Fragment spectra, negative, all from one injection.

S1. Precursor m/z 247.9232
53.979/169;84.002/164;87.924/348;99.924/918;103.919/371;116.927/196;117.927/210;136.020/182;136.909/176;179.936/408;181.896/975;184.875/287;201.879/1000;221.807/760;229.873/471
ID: Reads as inorganic or metal-containing ion. (p = 0.80) The spectrum may be mixed. Retention 1.5 min. Energy setting: 40.

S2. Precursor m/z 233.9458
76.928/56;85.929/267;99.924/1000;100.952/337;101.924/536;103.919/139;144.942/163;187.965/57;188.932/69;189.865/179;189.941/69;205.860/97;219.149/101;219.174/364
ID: Reads as inorganic or metal-containing ion. (p = 0.80) The spectrum may be mixed. Retention 1.5 min. Energy setting: 40.

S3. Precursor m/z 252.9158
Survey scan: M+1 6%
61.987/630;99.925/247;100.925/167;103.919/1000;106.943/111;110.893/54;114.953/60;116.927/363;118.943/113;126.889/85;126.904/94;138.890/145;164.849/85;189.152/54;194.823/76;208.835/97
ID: Reads as inorganic or metal-containing ion. (p = 0.80). Retention 1.5 min. Energy setting: 40.

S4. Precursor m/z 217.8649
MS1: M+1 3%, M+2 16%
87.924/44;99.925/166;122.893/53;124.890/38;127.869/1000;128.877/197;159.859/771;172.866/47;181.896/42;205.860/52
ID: Reads as inorganic or metal-containing ion. (p = 0.80). Retention 1.5 min. Energy setting: 40.

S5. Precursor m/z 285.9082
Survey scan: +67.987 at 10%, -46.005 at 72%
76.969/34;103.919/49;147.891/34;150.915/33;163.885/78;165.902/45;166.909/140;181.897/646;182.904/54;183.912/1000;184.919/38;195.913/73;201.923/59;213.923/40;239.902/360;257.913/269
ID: Reads as inorganic or metal-containing ion. (p = 0.80). Retention 1.6 min. Energy setting: 40.

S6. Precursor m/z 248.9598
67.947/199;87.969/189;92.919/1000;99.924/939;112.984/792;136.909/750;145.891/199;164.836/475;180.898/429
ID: Reads as inorganic or metal-containing ion. (p = 0.65) The spectrum may be mixed. Retention 1.5 min. Energy setting: 40.

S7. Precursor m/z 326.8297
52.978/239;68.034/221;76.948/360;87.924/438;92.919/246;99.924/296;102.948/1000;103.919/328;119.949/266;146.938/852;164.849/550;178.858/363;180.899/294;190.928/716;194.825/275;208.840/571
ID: Reads as inorganic or metal-containing ion. (p = 0.80) The spectrum may be mixed. Retention 1.5 min. Energy setting: 40.

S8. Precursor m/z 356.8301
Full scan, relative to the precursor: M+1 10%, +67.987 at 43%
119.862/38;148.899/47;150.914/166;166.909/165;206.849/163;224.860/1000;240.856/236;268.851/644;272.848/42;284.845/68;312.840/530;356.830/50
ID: Reads as inorganic or metal-containing ion. (p = 0.80). Retention 1.6 min. Energy setting: 40.

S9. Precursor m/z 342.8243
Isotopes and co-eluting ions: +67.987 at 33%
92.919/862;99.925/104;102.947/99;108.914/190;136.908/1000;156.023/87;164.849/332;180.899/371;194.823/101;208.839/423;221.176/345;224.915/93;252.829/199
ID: Reads as inorganic or metal-containing ion. (p = 0.80). Retention 1.5 min. Energy setting: 40.

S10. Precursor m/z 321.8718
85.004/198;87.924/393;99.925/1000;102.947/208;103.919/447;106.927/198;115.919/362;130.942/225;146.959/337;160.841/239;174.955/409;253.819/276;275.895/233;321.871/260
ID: Reads as inorganic or metal-containing ion. (p = 0.80). Retention 1.5 min. Energy setting: 40.

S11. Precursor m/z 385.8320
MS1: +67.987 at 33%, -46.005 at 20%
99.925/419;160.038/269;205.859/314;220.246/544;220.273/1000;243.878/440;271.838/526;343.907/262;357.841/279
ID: Reads as inorganic or metal-containing ion. (p = 0.65). Retention 1.5 min. Energy setting: 40.

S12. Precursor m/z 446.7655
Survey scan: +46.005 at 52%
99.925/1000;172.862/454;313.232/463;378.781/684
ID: Reads as inorganic or metal-containing ion. (p = 0.65). Retention 1.5 min. Energy setting: 40.

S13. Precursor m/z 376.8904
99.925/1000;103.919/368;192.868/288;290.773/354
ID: Reads as inorganic or metal-containing ion. (p = 0.65) The spectrum may be mixed. Retention 1.5 min. Energy setting: 40.

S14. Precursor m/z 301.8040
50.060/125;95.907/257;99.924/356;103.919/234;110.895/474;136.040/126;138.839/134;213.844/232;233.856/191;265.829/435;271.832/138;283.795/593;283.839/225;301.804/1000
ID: Reads as inorganic or metal-containing ion. (p = 0.80) The spectrum may be mixed. Retention 1.5 min. Energy setting: 40.

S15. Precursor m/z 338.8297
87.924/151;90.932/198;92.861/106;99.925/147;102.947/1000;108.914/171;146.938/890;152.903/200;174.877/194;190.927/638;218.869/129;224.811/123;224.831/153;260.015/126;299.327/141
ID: Reads as inorganic or metal-containing ion. (p = 0.80) The spectrum may be mixed. Retention 1.5 min. Energy setting: 40.

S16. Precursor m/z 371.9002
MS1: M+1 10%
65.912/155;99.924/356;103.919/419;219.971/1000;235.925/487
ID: Reads as inorganic or metal-containing ion. (p = 0.65). Retention 1.6 min. Energy setting: 40.

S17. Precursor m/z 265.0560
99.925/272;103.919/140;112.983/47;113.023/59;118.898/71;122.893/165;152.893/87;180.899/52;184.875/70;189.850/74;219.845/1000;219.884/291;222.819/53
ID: Reads as inorganic or metal-containing ion. (p = 0.80) The spectrum may be mixed. Retention 1.5 min. Energy setting: 40.

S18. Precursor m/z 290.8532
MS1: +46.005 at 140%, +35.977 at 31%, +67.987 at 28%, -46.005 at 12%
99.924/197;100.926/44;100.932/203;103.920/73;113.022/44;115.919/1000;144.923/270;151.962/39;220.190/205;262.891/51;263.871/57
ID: Reads as inorganic or metal-containing ion. (p = 0.80). Retention 1.5 min. Energy setting: 40.

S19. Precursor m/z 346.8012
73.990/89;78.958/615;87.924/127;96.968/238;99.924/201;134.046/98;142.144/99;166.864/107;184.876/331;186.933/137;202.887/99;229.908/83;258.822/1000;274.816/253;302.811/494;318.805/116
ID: Reads as inorganic or metal-containing ion. (p = 0.80) The spectrum may be mixed. Retention 1.5 min. Energy setting: 40.

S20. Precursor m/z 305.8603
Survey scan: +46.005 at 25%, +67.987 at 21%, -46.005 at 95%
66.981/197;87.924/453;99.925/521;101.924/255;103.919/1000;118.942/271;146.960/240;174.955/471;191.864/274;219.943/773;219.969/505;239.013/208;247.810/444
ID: Reads as inorganic or metal-containing ion. (p = 0.65). Retention 1.5 min. Energy setting: 40.

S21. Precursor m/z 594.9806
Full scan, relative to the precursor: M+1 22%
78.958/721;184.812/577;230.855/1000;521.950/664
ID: Best ion formula, uncertain: C15H16O23P-. Some main peaks are unassigned, so the spectrum may be mixed. Retention 1.5 min. Energy setting: 40.

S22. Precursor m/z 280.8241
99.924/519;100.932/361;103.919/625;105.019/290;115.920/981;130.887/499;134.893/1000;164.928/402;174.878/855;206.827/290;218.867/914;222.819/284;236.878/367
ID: Reads as inorganic or metal-containing ion. (p = 0.80) The spectrum may be mixed. Retention 1.5 min. Energy setting: 40.

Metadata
Organism: Edwardsiella tarda
Acquired on: Agilent 6470A
Sample: time: 5 h; treatment: exogenous L-arginine; material: Bacterial cells; medium: M9 minimal medium; strain: ATCC 15947; sample source: Wild-type
Title: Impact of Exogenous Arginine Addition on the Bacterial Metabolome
